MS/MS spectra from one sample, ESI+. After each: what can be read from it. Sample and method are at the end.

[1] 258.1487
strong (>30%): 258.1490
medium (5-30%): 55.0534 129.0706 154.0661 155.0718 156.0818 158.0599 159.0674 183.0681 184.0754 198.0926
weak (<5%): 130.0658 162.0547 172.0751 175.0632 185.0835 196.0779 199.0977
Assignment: By mass alone: 154.0661 C11H8N+, 130.0658 C9H8N+, 129.0706 C10H9+. Commonly read as 130.0658 (indole methylene), though other structures fit. Formula: undetermined. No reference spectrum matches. RT = 12.7 min

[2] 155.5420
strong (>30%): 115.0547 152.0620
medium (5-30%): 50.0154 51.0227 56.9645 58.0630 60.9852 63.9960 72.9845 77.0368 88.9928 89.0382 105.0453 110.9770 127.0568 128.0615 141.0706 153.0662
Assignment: Formula: undetermined. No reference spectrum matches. RT = 12.6 min

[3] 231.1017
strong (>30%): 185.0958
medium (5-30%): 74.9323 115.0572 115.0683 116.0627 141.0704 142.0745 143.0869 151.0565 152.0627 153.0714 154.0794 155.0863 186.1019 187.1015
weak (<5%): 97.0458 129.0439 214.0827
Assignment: Likely formula C14H14O3 ([M+H]+, ion C14H15O3+). Class: Naphthalenes. This scan alone may not settle the call. RT = 12.8 min.
Assigned peaks: 141.0704: C11H9+ (C3H6O3 lost); 152.0627: C12H8+•; 155.0863: C12H11+ (C2H4O3 lost); 185.0958: C13H13O+ (CH2O2 lost)

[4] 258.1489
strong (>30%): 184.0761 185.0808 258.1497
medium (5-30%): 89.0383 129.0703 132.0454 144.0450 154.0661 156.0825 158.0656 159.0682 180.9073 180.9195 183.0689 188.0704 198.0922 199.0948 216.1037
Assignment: By mass alone: 154.0661 C11H8N+, 129.0703 C10H9+, 89.0383 C7H5+. Formula: undetermined. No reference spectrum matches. RT = 12.7 min

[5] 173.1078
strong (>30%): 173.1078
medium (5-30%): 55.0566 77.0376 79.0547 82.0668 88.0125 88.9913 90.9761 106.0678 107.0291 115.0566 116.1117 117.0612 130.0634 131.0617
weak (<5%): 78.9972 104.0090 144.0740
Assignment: Ion formula probably C11H13N2+. This scan alone may not settle the call. RT = 12.9 min

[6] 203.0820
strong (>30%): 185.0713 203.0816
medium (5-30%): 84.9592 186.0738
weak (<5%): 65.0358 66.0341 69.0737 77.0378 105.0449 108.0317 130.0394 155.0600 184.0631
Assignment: Tentatively Vasicinone, O=c1c2ccccc2nc2n1CCC2O (C11H10N2O2, [M+H]+). RT = 12.8 min.
Possible structures for C11H10N2O2 [M+H]+ (probability): Vasicinone, O=c1c2ccccc2nc2n1CCC2O, p=0.65; not listed, p=0.35
Assigned peaks: 185.0713: C11H9N2O+ (H2O lost); 203.0816: C11H11N2O2+ precursor

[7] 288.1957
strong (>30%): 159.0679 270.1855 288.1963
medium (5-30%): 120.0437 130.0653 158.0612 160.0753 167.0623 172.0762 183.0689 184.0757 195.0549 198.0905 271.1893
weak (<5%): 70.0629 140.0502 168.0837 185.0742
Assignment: Composition C18H26NO2+; not identified further. This scan alone may not settle the call. RT = 12.7 min.
Assigned peaks: 120.0437: C7H6NO+ (C11H20O lost); 130.0653: C9H8N+ (C9H18O2 lost); 140.0502: C10H6N+ (C8H20O2 lost); 158.0612: C10H8NO+ (C8H18O lost); 159.0679: C10H9NO+•; 160.0753: C10H10NO+ (C8H16O lost); 172.0762: C11H10NO+ (C7H16O lost); 270.1855: C18H24NO+ (H2O lost); 288.1963: C18H26NO2+ precursor

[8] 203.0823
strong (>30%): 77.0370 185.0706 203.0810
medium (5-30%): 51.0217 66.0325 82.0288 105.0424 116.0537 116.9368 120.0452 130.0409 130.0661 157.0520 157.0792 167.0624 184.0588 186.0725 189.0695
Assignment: Tentatively Vasicinone, O=c1c2ccccc2nc2n1CCC2O (C11H10N2O2, [M+H]+). This scan alone may not settle the call. RT = 12.6 min.
Possible structures for C11H10N2O2 [M+H]+ (probability): Vasicinone, O=c1c2ccccc2nc2n1CCC2O, p=0.54; not listed, p=0.46
Assigned peaks: 82.0288: C4H4NO+ (C7H7NO lost); 120.0452: C7H6NO+ (C4H5NO lost); 130.0661: C9H8N+ (C2H3NO2 lost); 185.0706: C11H9N2O+ (H2O lost); 203.0810: C11H11N2O2+ precursor

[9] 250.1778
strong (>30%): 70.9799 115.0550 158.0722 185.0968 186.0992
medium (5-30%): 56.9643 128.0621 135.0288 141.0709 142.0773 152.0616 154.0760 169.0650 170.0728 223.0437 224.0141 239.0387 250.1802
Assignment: Composition C13H25NNaO2+; not identified further. Another ion of the same compound would help confirm this. Much of the strong signal is not assigned to this ion. RT = 12.6 min

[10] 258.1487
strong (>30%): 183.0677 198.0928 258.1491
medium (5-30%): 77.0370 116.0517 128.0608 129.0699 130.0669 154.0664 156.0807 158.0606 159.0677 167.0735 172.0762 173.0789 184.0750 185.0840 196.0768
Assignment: By mass alone: 156.0807 C11H10N+, 129.0699 C10H9+. Formula: undetermined. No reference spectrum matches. RT = 12.7 min

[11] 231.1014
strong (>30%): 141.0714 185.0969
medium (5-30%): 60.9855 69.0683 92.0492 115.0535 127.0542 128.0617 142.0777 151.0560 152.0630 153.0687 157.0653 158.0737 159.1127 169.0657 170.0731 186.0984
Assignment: Likely formula C14H14O3 ([M+H]+, ion C14H15O3+). Class: Naphthalenes. This scan alone may not settle the call. RT = 12.8 min.
Assigned peaks: 115.0535: C9H7+ (C5H8O3 lost); 127.0542: C10H7+ (C4H8O3 lost); 152.0630: C12H8+•; 157.0653: C11H9O+ (C3H6O2 lost); 169.0657: C12H9O+ (C2H6O2 lost); 170.0731: C12H10O+•; 185.0969: C13H13O+ (CH2O2 lost)

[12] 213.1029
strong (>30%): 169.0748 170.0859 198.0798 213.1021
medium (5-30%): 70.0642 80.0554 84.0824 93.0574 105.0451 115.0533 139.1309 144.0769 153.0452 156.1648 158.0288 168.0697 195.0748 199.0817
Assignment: Ion formula probably C13H13N2O+. RT = 12.8 min

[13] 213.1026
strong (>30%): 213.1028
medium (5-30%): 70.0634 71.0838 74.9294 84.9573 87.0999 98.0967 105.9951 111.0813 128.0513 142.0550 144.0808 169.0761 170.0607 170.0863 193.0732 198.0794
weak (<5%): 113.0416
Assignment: [M+H]+ of C13H12N2O; a weak lead is Harmine, COc1ccc2c(c1)[nH]c1c(C)nccc12 or something close to it. RT = 12.8 min

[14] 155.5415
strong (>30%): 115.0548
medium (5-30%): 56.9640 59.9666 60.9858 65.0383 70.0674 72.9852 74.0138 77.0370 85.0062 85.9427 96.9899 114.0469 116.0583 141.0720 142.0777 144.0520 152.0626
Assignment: Formula: undetermined. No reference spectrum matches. RT = 12.7 min

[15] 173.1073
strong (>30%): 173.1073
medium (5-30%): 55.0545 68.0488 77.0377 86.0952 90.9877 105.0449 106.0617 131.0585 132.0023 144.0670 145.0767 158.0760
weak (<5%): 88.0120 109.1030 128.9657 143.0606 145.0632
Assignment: Ion formula probably C11H13N2+. RT = 12.7 min

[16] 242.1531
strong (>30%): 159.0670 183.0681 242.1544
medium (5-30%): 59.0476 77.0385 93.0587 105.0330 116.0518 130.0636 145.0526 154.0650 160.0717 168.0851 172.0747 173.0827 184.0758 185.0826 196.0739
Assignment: By mass alone: 77.0385 C6H5+. Formula: undetermined. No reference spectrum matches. RT = 12.7 min

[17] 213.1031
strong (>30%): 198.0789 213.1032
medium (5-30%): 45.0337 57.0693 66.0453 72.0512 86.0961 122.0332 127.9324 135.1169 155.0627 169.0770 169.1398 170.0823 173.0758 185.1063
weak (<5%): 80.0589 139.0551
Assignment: Composition C13H13N2O+; not identified further. This scan alone may not settle the call. RT = 12.8 min

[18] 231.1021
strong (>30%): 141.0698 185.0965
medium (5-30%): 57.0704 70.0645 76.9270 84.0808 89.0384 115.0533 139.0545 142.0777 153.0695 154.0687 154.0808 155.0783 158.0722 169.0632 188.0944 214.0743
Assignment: Neutral losses: CH2O2 to 185.0965. By mass alone: 141.0698 C11H9+, 89.0384 C7H5+, 84.0808 C5H10N+, 57.0704 C4H9+. Formula: undetermined. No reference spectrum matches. RT = 12.8 min

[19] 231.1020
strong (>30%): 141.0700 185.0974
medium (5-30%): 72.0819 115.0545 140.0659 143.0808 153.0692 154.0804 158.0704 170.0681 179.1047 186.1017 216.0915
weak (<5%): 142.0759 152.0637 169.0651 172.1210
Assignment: Composition C14H15O3+; not identified further. This scan alone may not settle the call. RT = 12.8 min

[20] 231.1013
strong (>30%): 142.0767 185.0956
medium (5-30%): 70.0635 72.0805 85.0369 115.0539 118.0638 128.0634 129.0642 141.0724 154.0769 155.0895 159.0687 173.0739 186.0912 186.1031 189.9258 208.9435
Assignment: Neutral losses: CH2O2 to 185.0956. By mass alone: 115.0539 C9H7+, 72.0805 C4H10N+. Formula: undetermined. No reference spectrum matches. RT = 12.8 min

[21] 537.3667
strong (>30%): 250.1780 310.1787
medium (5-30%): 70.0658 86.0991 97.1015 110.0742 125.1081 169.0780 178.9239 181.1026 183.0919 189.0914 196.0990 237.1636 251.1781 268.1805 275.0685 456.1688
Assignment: By mass alone: 125.1081 C7H13N2+, 97.1015 C7H13+, 70.0658 C4H8N+. Candidate ion formulas, none certain: C26H54N2O7P+ (score 0.11, explains 74%). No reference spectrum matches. RT = 12.7 min

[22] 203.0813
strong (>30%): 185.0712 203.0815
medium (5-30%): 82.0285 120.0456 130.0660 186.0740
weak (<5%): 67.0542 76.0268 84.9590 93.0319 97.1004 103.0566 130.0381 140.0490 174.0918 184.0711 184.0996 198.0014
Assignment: Tentatively Vasicinone, O=c1c2ccccc2nc2n1CCC2O (C11H10N2O2, [M+H]+). RT = 12.6 min.
Possible structures for C11H10N2O2 [M+H]+ (probability): Vasicinone, O=c1c2ccccc2nc2n1CCC2O, p=0.64; not listed, p=0.36
Assigned peaks: 82.0285: C4H4NO+ (C7H7NO lost); 120.0456: C7H6NO+ (C4H5NO lost); 130.0660: C9H8N+ (C2H3NO2 lost); 185.0712: C11H9N2O+ (H2O lost); 203.0815: C11H11N2O2+ precursor

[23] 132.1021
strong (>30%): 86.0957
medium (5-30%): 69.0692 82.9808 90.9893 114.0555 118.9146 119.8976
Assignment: Likely formula C6H13NO2 ([M+H]+, ion C6H14NO2+). Class: Carboxylic acids and derivatives. This scan alone may not settle the call. RT = 12.7 min.
Possible structures for C6H13NO2 [M+H]+ (probability): Leucine, CC(C)CC(N)C(=O)O, p=0.47; Isoleucine, CCC(C)C(N)C(=O)O, p=0.07; not listed, p=0.46
Assigned peaks: 69.0692: C5H9+ (CH5NO2 lost); 86.0957: C5H12N+ (CH2O2 lost)

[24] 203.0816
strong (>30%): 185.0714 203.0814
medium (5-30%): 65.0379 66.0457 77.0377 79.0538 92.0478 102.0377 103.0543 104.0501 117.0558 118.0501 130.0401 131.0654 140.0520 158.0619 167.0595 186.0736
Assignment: Tentatively Vasicinone, O=c1c2ccccc2nc2n1CCC2O (C11H10N2O2, [M+H]+). RT = 12.6 min.
Possible structures for C11H10N2O2 [M+H]+ (probability): Vasicinone, O=c1c2ccccc2nc2n1CCC2O, p=0.58; not listed, p=0.42
Assigned peaks: 65.0379: C5H5+ (C6H6N2O2 lost); 79.0538: C6H7+ (C5H4N2O2 lost); 103.0543: C8H7+ (C3H4N2O2 lost); 104.0501: C7H6N+ (C4H5NO2 lost); 185.0714: C11H9N2O+ (H2O lost); 203.0814: C11H11N2O2+ precursor

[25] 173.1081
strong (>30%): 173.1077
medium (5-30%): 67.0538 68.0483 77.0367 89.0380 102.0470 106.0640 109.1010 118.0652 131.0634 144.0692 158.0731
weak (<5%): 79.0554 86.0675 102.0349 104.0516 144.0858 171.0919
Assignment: Ion formula probably C11H13N2+. This scan alone may not settle the call. RT = 12.7 min

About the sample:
Source: Pseudomonas aeruginosa
MS platform: timsTOF Pro
Preparation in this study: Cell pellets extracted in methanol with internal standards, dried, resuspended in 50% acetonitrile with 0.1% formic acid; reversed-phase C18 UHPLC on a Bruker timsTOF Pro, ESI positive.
Sample: material: bacterial cell pellet; time: grown to OD600 about 2; medium: LB medium; method: reversed-phase C18 LC-MS, ESI positive, timsTOF Pro; strain: isolate ZG302383; extract: methanol
Data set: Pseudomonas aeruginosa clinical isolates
